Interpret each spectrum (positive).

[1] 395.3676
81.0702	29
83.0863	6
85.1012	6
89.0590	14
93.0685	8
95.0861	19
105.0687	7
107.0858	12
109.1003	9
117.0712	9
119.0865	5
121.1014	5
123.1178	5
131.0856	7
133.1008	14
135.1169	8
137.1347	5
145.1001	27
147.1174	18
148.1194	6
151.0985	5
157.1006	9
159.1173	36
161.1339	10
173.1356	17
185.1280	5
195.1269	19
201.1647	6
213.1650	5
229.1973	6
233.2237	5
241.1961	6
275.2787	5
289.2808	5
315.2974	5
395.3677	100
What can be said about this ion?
Ion formula C29H47+; adduct and structure open. A better scan would help confirm this. Confidence 0.91. Elutes at 6.5 min.
Fragment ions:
m/z 81.0702 C6H9+
m/z 83.0863 C6H11+
m/z 85.1012 C6H13+
m/z 95.0861 C7H11+
m/z 107.0858 C8H11+
m/z 119.0865 C9H11+
m/z 121.1014 C9H13+
m/z 123.1178 C9H15+
m/z 131.0856 C10H11+
m/z 133.1008 C10H13+
m/z 135.1169 C10H15+
m/z 147.1174 C11H15+
m/z 157.1006 C12H13+
m/z 159.1173 C12H15+
m/z 201.1647 C15H21+
m/z 213.1650 C16H21+
m/z 241.1961 C18H25+
m/z 395.3677 C29H47+ precursor

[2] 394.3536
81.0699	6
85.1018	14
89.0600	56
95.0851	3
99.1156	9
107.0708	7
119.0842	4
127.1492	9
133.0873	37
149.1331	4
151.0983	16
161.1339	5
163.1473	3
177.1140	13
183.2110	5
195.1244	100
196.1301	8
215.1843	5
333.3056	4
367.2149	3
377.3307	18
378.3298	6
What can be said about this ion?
Ion formula C21H48NO5+; adduct and structure open. A better scan would help confirm this. Elutes at 6.3 min.

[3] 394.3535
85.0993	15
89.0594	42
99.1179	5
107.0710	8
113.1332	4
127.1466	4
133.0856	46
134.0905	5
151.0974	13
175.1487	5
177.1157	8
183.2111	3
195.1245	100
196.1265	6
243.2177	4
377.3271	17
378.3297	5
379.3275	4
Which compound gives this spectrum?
Likely formula C21H44O5 ([M+NH4]+, ion C21H48NO5+). Class: Organooxygen compounds. Confidence 0.93. Elutes at 6.3 min.
Possible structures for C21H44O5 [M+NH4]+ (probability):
30% 2-[2-[2-(2-tridecoxyethoxy)ethoxy]ethoxy]ethanol, CCCCCCCCCCCCCOCCOCCOCCOCCO
5% 2-[2-[2-[2-(11-methyldodecoxy)ethoxy]ethoxy]ethoxy]ethanol, CC(C)CCCCCCCCCCOCCOCCOCCOCCO
65% something else
Fragment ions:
m/z 99.1179 C7H15+
m/z 107.0710 C4H11O3+
m/z 151.0974 C6H15O4+
m/z 175.1487 C13H19+
m/z 377.3271 C21H45O5+

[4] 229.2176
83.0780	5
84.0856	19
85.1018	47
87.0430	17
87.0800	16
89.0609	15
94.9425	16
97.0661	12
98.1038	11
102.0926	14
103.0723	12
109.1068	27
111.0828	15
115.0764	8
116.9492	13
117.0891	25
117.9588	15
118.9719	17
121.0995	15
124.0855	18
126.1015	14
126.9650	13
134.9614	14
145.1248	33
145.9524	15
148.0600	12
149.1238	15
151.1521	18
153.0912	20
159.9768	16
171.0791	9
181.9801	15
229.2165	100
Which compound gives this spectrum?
Ion formula C14H29O2+; adduct and structure open. A better scan would help confirm this. Some main peaks are unassigned, so the spectrum may be mixed. Elutes at 6.4 min.

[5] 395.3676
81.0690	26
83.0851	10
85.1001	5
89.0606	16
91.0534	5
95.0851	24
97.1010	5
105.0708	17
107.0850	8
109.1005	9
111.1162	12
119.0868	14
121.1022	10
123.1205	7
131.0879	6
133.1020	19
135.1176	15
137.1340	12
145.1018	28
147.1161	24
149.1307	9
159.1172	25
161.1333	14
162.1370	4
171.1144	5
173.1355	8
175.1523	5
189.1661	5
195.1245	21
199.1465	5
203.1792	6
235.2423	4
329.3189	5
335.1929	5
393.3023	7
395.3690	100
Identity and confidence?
Likely formula C29H50O2 ([M+H-2H2O]+, ion C29H47+). Elutes at 6.5 min.

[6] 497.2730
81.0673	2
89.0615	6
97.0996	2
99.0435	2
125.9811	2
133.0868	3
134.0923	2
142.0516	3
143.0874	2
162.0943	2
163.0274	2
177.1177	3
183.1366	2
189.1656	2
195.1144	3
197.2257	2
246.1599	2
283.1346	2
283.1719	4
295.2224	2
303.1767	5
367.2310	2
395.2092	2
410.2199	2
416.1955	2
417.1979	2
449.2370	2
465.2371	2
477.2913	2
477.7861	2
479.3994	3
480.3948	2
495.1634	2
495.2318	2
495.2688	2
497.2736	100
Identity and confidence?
Ion formula C24H42NaO9+; adduct and structure open. Another ion of the same compound would help confirm this. Elutes at 6.5 min.

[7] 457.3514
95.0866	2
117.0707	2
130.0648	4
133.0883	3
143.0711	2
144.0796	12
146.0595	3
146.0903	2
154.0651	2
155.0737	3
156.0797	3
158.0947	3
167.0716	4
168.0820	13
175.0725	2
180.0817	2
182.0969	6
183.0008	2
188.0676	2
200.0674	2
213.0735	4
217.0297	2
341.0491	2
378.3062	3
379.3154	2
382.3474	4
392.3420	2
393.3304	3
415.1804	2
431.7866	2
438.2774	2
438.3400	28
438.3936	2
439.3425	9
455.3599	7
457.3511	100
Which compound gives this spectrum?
Fragments with one fitting formula: 143.0711 C7H11O3+, 130.0648 C9H8N+, 117.0707 C9H9+. Often a marker: 130.0648 (indole methylene); isomers are possible. Elutes at 6.4 min.

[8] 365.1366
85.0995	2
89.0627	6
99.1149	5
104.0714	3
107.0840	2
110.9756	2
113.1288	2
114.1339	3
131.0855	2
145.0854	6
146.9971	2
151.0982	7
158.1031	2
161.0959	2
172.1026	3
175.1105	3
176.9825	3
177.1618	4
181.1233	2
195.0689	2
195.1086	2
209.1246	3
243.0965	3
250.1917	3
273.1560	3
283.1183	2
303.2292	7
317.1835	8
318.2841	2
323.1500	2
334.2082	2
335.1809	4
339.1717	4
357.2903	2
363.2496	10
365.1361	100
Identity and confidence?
Tentative composition C20H22NaO5+. A better scan would help confirm this. Elutes at 6.4 min.

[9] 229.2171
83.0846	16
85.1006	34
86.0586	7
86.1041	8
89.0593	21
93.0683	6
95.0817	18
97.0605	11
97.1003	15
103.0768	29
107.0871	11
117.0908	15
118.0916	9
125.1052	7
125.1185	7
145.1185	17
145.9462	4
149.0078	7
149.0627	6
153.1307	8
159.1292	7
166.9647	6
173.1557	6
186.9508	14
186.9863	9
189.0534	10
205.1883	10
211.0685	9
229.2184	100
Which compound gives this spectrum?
Fragments with one fitting formula: 89.0593 C4H9O2+, 85.1006 C6H13+. Often a marker: 89.0593 (polyethylene glycol unit); isomers are possible. Elutes at 6.4 min.

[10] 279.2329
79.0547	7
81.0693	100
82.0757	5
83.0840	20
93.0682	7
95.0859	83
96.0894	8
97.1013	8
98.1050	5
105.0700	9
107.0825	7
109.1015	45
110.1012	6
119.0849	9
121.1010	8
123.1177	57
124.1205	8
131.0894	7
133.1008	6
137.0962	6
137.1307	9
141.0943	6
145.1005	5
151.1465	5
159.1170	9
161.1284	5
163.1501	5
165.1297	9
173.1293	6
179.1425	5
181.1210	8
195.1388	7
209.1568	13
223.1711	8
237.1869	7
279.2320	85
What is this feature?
Likely the lipid FA 18:3 (C18H30O2, [M+H]+). Confidence 0.81. Elutes at 6.4 min.
Fragment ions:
m/z 79.0547 C6H7+
m/z 81.0693 C6H9+
m/z 95.0859 C7H11+
m/z 97.1013 C7H13+
m/z 105.0700 C8H9+
m/z 109.1015 C8H13+
m/z 119.0849 C9H11+
m/z 121.1010 C9H13+
m/z 123.1177 C9H15+
m/z 133.1008 C10H13+
m/z 137.0962 C9H13O+
m/z 145.1005 C11H13+
m/z 179.1425 C12H19O+
m/z 195.1388 C12H19O2+
m/z 279.2320 C18H31O2+ precursor

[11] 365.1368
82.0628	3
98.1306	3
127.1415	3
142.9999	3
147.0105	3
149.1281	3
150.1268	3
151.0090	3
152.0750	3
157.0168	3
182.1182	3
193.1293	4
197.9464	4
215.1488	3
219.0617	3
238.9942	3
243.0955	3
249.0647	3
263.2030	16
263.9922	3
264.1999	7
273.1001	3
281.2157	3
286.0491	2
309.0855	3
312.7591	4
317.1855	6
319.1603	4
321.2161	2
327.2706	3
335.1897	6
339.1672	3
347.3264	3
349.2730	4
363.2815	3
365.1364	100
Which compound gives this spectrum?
Tentative composition C20H22NaO5+. A better scan would help confirm this. Elutes at 6.5 min.

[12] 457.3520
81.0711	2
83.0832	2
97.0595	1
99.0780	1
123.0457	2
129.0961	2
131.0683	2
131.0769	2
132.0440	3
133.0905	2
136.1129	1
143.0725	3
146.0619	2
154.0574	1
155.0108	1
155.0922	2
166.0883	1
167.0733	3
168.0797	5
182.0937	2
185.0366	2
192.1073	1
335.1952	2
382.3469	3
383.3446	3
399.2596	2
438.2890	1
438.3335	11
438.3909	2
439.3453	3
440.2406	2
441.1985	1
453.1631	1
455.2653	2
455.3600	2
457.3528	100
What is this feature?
Fragments with one fitting formula: 136.1129 C9H14N+. Elutes at 6.4 min.

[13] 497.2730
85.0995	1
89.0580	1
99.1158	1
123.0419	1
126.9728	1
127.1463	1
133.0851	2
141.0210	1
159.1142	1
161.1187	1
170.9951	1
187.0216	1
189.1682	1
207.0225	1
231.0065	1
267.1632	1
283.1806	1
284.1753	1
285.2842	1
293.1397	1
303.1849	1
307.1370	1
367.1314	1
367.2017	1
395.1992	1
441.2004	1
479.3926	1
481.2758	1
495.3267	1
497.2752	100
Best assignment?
Ion formula C24H42NaO9+; adduct and structure open. Another ion of the same compound would help confirm this. Elutes at 6.4 min.

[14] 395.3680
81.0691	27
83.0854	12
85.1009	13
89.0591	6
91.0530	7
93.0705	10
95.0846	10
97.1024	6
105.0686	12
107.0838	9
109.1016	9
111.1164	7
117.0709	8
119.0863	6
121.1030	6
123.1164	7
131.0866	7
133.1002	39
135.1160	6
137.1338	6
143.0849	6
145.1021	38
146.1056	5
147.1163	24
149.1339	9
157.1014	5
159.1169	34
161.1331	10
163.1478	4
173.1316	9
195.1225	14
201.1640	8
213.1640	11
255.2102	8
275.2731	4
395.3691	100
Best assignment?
Tentative composition C29H47+. Confidence 0.88. Elutes at 6.5 min.
Possible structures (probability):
19% Ikshusterol, CCC(CCC(C)C1CCC2C3C(O)C=C4CC(O)CCC4(C)C3CCC12C)C(C)C as [M+H-2H2O]+
4% Stigmast-4-ene-3,6-diol, CCC(CCC(C)C1CCC2C3CC(O)C4=CC(O)CCC4(C)C3CCC12C)C(C)C as [M+H-2H2O]+
4% CCC(CCC(C)C1CCC2C3C=CC4=CC=CCC4(C)C3CCC12C)C(C)C as [M+H]+
73% something else
Fragment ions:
m/z 81.0691 C6H9+
m/z 83.0854 C6H11+
m/z 85.1009 C6H13+
m/z 93.0705 C7H9+
m/z 109.1016 C8H13+
m/z 111.1164 C8H15+
m/z 117.0709 C9H9+
m/z 119.0863 C9H11+
m/z 123.1164 C9H15+
m/z 131.0866 C10H11+
m/z 143.0849 C11H11+
m/z 145.1021 C11H13+
m/z 147.1163 C11H15+
m/z 157.1014 C12H13+
m/z 159.1169 C12H15+
m/z 161.1331 C12H17+
m/z 163.1478 C12H19+
m/z 201.1640 C15H21+
m/z 213.1640 C16H21+
m/z 255.2102 C19H27+
m/z 275.2731 C20H35+
m/z 395.3691 C29H47+ precursor

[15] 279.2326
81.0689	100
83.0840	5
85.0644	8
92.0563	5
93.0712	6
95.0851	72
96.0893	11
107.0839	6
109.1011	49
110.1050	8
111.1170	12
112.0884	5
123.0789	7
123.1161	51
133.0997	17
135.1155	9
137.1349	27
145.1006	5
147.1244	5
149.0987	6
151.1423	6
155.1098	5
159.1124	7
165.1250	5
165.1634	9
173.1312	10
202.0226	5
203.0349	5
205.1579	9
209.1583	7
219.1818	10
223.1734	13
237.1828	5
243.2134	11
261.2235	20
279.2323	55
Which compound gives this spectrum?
Ion formula C18H31O2+; adduct and structure open. A better scan would help confirm this. Elutes at 6.4 min.

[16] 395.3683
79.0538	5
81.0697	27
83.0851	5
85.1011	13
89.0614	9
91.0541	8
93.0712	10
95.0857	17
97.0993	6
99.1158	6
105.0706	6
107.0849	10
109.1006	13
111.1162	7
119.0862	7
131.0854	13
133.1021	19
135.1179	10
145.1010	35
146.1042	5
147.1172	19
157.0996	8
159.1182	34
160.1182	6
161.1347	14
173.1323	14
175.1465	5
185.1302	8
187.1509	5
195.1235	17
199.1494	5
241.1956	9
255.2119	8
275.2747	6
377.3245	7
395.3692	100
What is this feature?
Tentative composition C29H47+. Confidence 0.88. Elutes at 6.5 min.
Possible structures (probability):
19% Ikshusterol, CCC(CCC(C)C1CCC2C3C(O)C=C4CC(O)CCC4(C)C3CCC12C)C(C)C as [M+H-2H2O]+
4% Stigmast-4-ene-3,6-diol, CCC(CCC(C)C1CCC2C3CC(O)C4=CC(O)CCC4(C)C3CCC12C)C(C)C as [M+H-2H2O]+
4% CCC(CCC(C)C1CCC2C3C=CC4=CC=CCC4(C)C3CCC12C)C(C)C as [M+H]+
73% something else
Fragment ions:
m/z 79.0538 C6H7+
m/z 81.0697 C6H9+
m/z 83.0851 C6H11+
m/z 85.1011 C6H13+
m/z 91.0541 C7H7+
m/z 95.0857 C7H11+
m/z 105.0706 C8H9+
m/z 107.0849 C8H11+
m/z 109.1006 C8H13+
m/z 111.1162 C8H15+
m/z 119.0862 C9H11+
m/z 131.0854 C10H11+
m/z 133.1021 C10H13+
m/z 135.1179 C10H15+
m/z 145.1010 C11H13+
m/z 147.1172 C11H15+
m/z 173.1323 C13H17+
m/z 199.1494 C15H19+
m/z 241.1956 C18H25+
m/z 255.2119 C19H27+
m/z 275.2747 C20H35+
m/z 395.3692 C29H47+ precursor

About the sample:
Organism: Homo sapiens
Mass spectrometer: maXis
Material: stool
Cesarean delivery: No
Clinical group: rotavirus vaccine non-responder
Extract: 90% ethanol
Treatment: antibiotic use: <1 week
Dataset: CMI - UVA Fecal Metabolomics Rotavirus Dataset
Tags: CMI, GNPS, Fecal, Metabolomics
Accession: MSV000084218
